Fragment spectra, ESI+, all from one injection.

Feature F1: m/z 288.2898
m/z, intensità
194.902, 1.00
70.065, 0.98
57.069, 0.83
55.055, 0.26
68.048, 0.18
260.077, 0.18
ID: Tentative composition C17H38NO2+. Estimated probability 0.71. RT = 2.1 min.
Ranked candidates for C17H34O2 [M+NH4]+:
- Isopropyl myristate, CCCCCCCCCCCCCC(=O)OC(C)C: 0.14
- Ethyl pentadecanoate, CCCCCCCCCCCCCCC(=O)OCC: 0.03
- not listed: 0.83
Peak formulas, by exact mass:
- 70.065: C4H8N+
- 57.069: C4H9+
- 55.055: C4H7+

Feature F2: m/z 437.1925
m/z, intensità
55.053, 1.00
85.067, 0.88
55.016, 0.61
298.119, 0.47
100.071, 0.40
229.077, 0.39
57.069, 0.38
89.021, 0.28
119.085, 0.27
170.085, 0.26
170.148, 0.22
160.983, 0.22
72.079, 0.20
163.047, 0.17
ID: Tentative composition C24H30NaO6+. This scan alone may not settle the call. Estimated probability 0.85. RT = 2.2 min.
Ranked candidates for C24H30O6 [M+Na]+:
- Eplerenone, COC(=O)C1CC2=CC(=O)CCC2(C)C23OC2CC2(C)C(CCC24CCC(=O)O4)C13: 0.24
- not listed: 0.76
Peak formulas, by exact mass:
- 119.085: C9H11+
- 57.069: C4H9+
- 55.053: C4H7+

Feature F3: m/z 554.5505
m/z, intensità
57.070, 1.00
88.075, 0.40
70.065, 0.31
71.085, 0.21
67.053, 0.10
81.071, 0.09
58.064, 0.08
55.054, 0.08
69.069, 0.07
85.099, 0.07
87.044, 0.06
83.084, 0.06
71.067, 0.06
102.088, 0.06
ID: Tentative composition C35H72NO3+. Estimated probability 0.88. RT = 2.2 min.
Peak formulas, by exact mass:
- 87.044: C4H7O2+
- 83.084: C6H11+
- 81.071: C6H9+
- 71.085: C5H11+
- 69.069: C5H9+
- 67.053: C5H7+
- 57.070: C4H9+
- 55.054: C4H7+

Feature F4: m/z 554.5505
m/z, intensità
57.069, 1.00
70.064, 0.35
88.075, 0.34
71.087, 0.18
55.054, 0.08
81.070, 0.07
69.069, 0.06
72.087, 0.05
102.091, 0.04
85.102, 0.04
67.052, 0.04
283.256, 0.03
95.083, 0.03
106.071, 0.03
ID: Tentative composition C35H72NO3+. Estimated probability 0.88. RT = 2.2 min.
Peak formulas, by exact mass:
- 81.070: C6H9+
- 69.069: C5H9+
- 57.069: C4H9+
- 55.054: C4H7+

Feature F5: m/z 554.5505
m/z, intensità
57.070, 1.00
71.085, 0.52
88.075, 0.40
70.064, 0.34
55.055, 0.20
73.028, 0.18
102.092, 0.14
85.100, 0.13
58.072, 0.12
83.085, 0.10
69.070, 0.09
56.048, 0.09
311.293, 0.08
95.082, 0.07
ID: Tentative composition C35H72NO3+. Estimated probability 0.88. RT = 2.3 min.
Peak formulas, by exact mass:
- 311.293: C20H39O2+
- 85.100: C6H13+
- 83.085: C6H11+
- 73.028: C3H5O2+
- 71.085: C5H11+
- 69.070: C5H9+
- 57.070: C4H9+
- 55.055: C4H7+

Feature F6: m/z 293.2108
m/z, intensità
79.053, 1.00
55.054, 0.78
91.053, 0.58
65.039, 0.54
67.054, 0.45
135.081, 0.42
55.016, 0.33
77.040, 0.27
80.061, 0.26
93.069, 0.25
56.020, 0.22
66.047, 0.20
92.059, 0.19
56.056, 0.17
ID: Ion C18H29O3+, likely [M+H]+ of C18H28O3; structure open. Estimated probability 0.84. RT = 2.3 min.
Peak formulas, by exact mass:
- 135.081: C9H11O+ loss of C9H18O2
- 93.069: C7H9+
- 91.053: C7H7+
- 79.053: C6H7+
- 77.040: C6H5+
- 67.054: C5H7+
- 65.039: C5H5+
- 55.054: C4H7+
- 55.016: C3H3O+

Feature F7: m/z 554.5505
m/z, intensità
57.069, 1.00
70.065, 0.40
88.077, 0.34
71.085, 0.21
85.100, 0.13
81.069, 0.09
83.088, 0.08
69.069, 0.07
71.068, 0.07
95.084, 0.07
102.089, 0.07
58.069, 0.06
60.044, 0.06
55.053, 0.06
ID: Tentative composition C35H72NO3+. Estimated probability 0.88. RT = 2.3 min.
Peak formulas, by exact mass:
- 95.084: C7H11+
- 85.100: C6H13+
- 81.069: C6H9+
- 71.085: C5H11+
- 69.069: C5H9+
- 57.069: C4H9+
- 55.053: C4H7+

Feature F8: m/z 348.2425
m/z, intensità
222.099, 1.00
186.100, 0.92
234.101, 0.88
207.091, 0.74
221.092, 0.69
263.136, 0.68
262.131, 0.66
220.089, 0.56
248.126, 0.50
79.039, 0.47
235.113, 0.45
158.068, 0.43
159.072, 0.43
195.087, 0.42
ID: No annotation. RT = 2.3 min

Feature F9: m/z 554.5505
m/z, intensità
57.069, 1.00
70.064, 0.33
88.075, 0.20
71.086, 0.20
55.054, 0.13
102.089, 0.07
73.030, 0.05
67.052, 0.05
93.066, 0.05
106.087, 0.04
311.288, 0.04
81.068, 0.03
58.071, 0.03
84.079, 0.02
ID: Tentative composition C35H72NO3+. Estimated probability 0.88. RT = 2.3 min.
Peak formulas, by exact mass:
- 71.086: C5H11+
- 57.069: C4H9+
- 55.054: C4H7+

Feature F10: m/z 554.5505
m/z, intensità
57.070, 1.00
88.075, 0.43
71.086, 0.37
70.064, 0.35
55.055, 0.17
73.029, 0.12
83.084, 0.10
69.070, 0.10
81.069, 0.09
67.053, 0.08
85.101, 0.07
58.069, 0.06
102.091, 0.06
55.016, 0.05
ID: Tentative composition C35H72NO3+. Estimated probability 0.88. RT = 2.3 min.
Peak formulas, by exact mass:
- 85.101: C6H13+
- 83.084: C6H11+
- 81.069: C6H9+
- 73.029: C3H5O2+
- 71.086: C5H11+
- 69.070: C5H9+
- 67.053: C5H7+
- 57.070: C4H9+
- 55.055: C4H7+
- 55.016: C3H3O+

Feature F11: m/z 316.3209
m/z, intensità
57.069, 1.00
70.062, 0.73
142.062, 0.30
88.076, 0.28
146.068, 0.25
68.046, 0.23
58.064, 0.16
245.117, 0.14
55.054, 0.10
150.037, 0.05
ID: Ion formula C19H42NO2+; adduct and structure open. This scan alone may not settle the call. Some main peaks are unassigned, so the spectrum may be mixed. RT = 2.3 min

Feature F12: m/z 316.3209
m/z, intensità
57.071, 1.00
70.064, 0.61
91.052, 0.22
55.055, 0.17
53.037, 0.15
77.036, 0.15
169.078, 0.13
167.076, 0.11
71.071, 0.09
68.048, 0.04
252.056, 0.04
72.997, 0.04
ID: [M+H]+ of C19H41NO2; a weak lead is 2-[2-hydroxyethyl(pentadecyl)amino]ethanol, CCCCCCCCCCCCCCCN(CCO)CCO or something close to it. Class: Organonitrogen compounds. Estimated probability 0.52. RT = 2.3 min.
Ranked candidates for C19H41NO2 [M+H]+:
- 2-[2-hydroxyethyl(pentadecyl)amino]ethanol, CCCCCCCCCCCCCCCN(CCO)CCO: 0.52
- not listed: 0.48
Peak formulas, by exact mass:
- 70.064: C4H8N+
- 57.071: C4H9+
- 55.055: C4H7+
- 53.037: C4H5+

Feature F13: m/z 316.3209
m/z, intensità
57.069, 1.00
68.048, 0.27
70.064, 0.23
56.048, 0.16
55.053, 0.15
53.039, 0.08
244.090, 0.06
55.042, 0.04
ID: [M+H]+ of C19H41NO2; a weak lead is 2-[2-hydroxyethyl(pentadecyl)amino]ethanol, CCCCCCCCCCCCCCCN(CCO)CCO or something close to it. Estimated probability 0.55. RT = 2.3 min.
Ranked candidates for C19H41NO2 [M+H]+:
- 2-[2-hydroxyethyl(pentadecyl)amino]ethanol, CCCCCCCCCCCCCCCN(CCO)CCO: 0.55
- not listed: 0.45
Peak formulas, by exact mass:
- 70.064: C4H8N+
- 68.048: C4H6N+
- 57.069: C4H9+
- 56.048: C3H6N+
- 55.053: C4H7+
- 53.039: C4H5+

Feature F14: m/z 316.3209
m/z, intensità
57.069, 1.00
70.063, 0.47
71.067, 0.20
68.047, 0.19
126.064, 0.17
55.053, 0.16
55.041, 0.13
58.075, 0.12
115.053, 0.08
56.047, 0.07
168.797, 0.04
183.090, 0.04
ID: [M+H]+ of C19H41NO2; a weak lead is 2-[2-hydroxyethyl(pentadecyl)amino]ethanol, CCCCCCCCCCCCCCCN(CCO)CCO or something close to it. Class: Organonitrogen compounds. Estimated probability 0.54. RT = 2.3 min.
Ranked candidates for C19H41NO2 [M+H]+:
- 2-[2-hydroxyethyl(pentadecyl)amino]ethanol, CCCCCCCCCCCCCCCN(CCO)CCO: 0.54
- not listed: 0.46
Peak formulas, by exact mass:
- 70.063: C4H8N+
- 57.069: C4H9+
- 55.053: C4H7+

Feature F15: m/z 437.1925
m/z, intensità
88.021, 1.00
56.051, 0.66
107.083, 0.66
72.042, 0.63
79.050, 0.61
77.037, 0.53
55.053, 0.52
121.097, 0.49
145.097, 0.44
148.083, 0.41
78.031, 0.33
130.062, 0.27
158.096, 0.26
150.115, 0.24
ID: Tentative composition C24H30NaO6+. This scan alone may not settle the call. Estimated probability 0.81. RT = 2.3 min.
Ranked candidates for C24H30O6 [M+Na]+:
- Eplerenone, COC(=O)C1CC2=CC(=O)CCC2(C)C23OC2CC2(C)C(CCC24CCC(=O)O4)C13: 0.24
- not listed: 0.76
Peak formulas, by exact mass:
- 55.053: C4H7+

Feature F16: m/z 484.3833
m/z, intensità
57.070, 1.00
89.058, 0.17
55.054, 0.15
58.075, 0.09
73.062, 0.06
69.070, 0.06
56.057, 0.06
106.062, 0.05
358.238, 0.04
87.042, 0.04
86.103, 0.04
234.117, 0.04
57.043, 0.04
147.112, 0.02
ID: Ion C24H54NO8+, likely [M+NH4]+ of C24H50O8; structure open. Class: Organooxygen compounds. Estimated probability 0.88. RT = 2.4 min.
Ranked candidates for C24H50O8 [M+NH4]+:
- CCCCCCCCCCOCCOCCOCCOCCOCCOCCOCCO: 0.50
- CC(C)CCCCCCCOCCOCCOCCOCCOCCOCCOCCO: 0.05
- CCCCCCCCOCCOCCOCCOCCOCCOCCOCCOCC: 0.04
- not listed: 0.41
Peak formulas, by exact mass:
- 89.058: C4H9O2+
- 87.042: C4H7O2+
- 69.070: C5H9+
- 57.070: C4H9+
- 55.054: C4H7+

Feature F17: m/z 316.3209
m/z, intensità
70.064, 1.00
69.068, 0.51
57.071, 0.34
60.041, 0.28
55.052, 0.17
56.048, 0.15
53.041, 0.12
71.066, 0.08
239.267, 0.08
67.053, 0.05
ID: Ion formula C19H42NO2+; adduct and structure open. This scan alone may not settle the call. RT = 2.4 min

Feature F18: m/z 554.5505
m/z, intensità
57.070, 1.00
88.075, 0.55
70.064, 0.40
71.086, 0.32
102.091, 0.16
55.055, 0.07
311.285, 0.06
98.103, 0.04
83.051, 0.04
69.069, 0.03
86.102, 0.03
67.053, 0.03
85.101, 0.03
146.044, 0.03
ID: Tentative composition C35H72NO3+. Estimated probability 0.88. RT = 2.4 min.
Peak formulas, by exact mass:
- 71.086: C5H11+
- 57.070: C4H9+
- 55.055: C4H7+

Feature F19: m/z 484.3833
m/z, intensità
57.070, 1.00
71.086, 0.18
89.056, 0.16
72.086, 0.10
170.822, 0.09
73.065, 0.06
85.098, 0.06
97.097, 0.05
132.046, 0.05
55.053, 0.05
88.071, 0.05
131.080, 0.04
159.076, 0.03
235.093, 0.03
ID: [M+NH4]+ of C24H50O8; a weak lead is CCCCCCCCCCOCCOCCOCCOCCOCCOCCOCCO or something close to it. This scan alone may not settle the call. Estimated probability 0.54. RT = 2.4 min.
Ranked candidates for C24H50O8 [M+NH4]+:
- CCCCCCCCCCOCCOCCOCCOCCOCCOCCOCCO: 0.54
- CC(C)CCCCCCCOCCOCCOCCOCCOCCOCCOCCO: 0.03
- not listed: 0.43
Peak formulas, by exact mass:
- 73.065: C4H9O+
- 71.086: C5H11+
- 57.070: C4H9+
- 55.053: C4H7+

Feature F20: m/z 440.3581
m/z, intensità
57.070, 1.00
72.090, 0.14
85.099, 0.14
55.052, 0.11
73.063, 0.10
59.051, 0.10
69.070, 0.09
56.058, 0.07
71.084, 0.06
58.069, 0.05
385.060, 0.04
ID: [M+NH4]+ of C22H46O7; a weak lead is CCCCCCCCCCOCCOCCOCCOCCOCCOCCO or something close to it. This scan alone may not settle the call. Estimated probability 0.66. RT = 2.4 min.
Ranked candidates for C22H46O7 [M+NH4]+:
- CCCCCCCCCCOCCOCCOCCOCCOCCOCCO: 0.66
- not listed: 0.34
Peak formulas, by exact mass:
- 71.084: C5H11+
- 69.070: C5H9+
- 57.070: C4H9+

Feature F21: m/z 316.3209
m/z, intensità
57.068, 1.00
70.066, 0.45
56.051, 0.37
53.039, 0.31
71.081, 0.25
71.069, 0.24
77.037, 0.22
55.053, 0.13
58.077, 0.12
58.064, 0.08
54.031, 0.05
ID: Ion C19H42NO2+, likely [M+H]+ of C19H41NO2; structure open. Estimated probability 0.85. RT = 2.4 min.
Ranked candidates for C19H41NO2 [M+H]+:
- 2-[2-hydroxyethyl(pentadecyl)amino]ethanol, CCCCCCCCCCCCCCCN(CCO)CCO: 0.33
- not listed: 0.67
Peak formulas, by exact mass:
- 70.066: C4H8N+
- 58.064: C3H8N+
- 57.068: C4H9+
- 56.051: C3H6N+
- 55.053: C4H7+
- 53.039: C4H5+

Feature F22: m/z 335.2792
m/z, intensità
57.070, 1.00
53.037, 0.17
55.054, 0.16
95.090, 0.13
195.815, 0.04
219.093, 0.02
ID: Tentative composition C18H39O5+. Estimated probability 0.72. RT = 2.4 min.
Ranked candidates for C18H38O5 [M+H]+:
- 2-[2-[2-(2-decoxyethoxy)ethoxy]ethoxy]ethanol, CCCCCCCCCCOCCOCCOCCOCCO: 0.25
- 2-[2-[2-[2-(8-methylnonoxy)ethoxy]ethoxy]ethoxy]ethanol, CC(C)CCCCCCCOCCOCCOCCOCCO: 0.04
- 2-[2-[2-[2-(3-methylnonoxy)ethoxy]ethoxy]ethoxy]ethanol, CCCCCCC(C)CCOCCOCCOCCOCCO: 0.03
- not listed: 0.68
Peak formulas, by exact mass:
- 57.070: C4H9+
- 55.054: C4H7+
- 53.037: C4H5+

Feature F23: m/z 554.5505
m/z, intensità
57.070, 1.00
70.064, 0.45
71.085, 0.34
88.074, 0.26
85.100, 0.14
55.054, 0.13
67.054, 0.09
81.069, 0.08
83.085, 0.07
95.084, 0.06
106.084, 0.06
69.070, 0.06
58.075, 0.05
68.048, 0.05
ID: Tentative composition C35H72NO3+. Estimated probability 0.88. RT = 2.4 min.
Peak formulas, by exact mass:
- 95.084: C7H11+
- 85.100: C6H13+
- 83.085: C6H11+
- 81.069: C6H9+
- 71.085: C5H11+
- 69.070: C5H9+
- 67.054: C5H7+
- 57.070: C4H9+
- 55.054: C4H7+

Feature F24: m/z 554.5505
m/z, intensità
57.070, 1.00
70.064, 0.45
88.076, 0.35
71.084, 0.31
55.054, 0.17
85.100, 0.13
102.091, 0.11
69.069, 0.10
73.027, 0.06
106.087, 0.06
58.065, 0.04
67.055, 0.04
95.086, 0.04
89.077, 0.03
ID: Tentative composition C35H72NO3+. Estimated probability 0.88. RT = 2.4 min.
Peak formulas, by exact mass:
- 85.100: C6H13+
- 73.027: C3H5O2+
- 71.084: C5H11+
- 69.069: C5H9+
- 57.070: C4H9+
- 55.054: C4H7+

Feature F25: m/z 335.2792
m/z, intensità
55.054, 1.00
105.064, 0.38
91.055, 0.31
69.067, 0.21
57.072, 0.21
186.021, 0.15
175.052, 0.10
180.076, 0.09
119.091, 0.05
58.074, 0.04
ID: Ion C18H39O5+, likely [M+H]+ of C18H38O5; structure open. Class: Organooxygen compounds. This scan alone may not settle the call. Estimated probability 0.92. RT = 2.5 min.
Ranked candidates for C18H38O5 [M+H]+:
- 2-[2-[2-(2-decoxyethoxy)ethoxy]ethoxy]ethanol, CCCCCCCCCCOCCOCCOCCOCCO: 0.42
- 2-[2-[2-[2-(3-methylnonoxy)ethoxy]ethoxy]ethoxy]ethanol, CCCCCCC(C)CCOCCOCCOCCOCCO: 0.05
- not listed: 0.53
Peak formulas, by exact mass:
- 91.055: C7H7+
- 55.054: C4H7+

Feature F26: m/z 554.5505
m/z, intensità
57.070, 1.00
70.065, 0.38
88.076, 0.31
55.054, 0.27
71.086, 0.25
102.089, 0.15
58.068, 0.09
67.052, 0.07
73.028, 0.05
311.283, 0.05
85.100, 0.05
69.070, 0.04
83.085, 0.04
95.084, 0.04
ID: Tentative composition C35H72NO3+. Estimated probability 0.88. RT = 2.5 min.
Peak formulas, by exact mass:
- 85.100: C6H13+
- 73.028: C3H5O2+
- 71.086: C5H11+
- 69.070: C5H9+
- 67.052: C5H7+
- 57.070: C4H9+
- 55.054: C4H7+

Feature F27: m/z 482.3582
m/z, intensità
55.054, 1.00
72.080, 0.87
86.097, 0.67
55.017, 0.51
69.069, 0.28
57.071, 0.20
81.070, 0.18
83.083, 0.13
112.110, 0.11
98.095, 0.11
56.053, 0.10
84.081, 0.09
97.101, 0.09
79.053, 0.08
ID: By mass alone: 112.110 C7H14N+, 98.095 C6H12N+, 97.101 C7H13+, 86.097 C5H12N+, 84.081 C5H10N+, 72.080 C4H10N+, 69.069 C5H9+, 57.071 C4H9+, 55.054 C4H7+, 55.017 C3H3O+. Candidate ion formulas, none certain: C24H53NO6P+ (score 0.28, explains 84%); C31H48NO3+ (score 0.21, explains 84%). RT = 2.5 min

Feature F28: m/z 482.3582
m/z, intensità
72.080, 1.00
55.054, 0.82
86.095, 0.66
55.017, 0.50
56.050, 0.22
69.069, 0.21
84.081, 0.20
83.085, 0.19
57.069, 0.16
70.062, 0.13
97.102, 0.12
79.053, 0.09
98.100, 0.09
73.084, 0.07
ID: By mass alone: 97.102 C7H13+, 86.095 C5H12N+, 84.081 C5H10N+, 83.085 C6H11+, 72.080 C4H10N+, 69.069 C5H9+, 57.069 C4H9+, 56.050 C3H6N+, 55.054 C4H7+, 55.017 C3H3O+. RT = 2.5 min

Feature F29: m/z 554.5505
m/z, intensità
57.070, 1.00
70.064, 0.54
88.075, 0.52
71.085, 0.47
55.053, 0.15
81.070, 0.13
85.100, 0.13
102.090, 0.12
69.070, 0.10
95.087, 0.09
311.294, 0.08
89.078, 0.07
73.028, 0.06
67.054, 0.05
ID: Tentative composition C35H72NO3+. Estimated probability 0.88. RT = 2.5 min.
Peak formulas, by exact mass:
- 311.294: C20H39O2+
- 85.100: C6H13+
- 81.070: C6H9+
- 73.028: C3H5O2+
- 71.085: C5H11+
- 69.070: C5H9+
- 67.054: C5H7+
- 57.070: C4H9+
- 55.053: C4H7+

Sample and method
Organism: Antarctic bacteria
Mass spectrometer: Agilent QTOF
This injection: medium: CGA
Title: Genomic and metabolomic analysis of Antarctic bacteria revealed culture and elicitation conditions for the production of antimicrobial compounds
Tags: Metabolome, Antarctic, Bacteria
Repository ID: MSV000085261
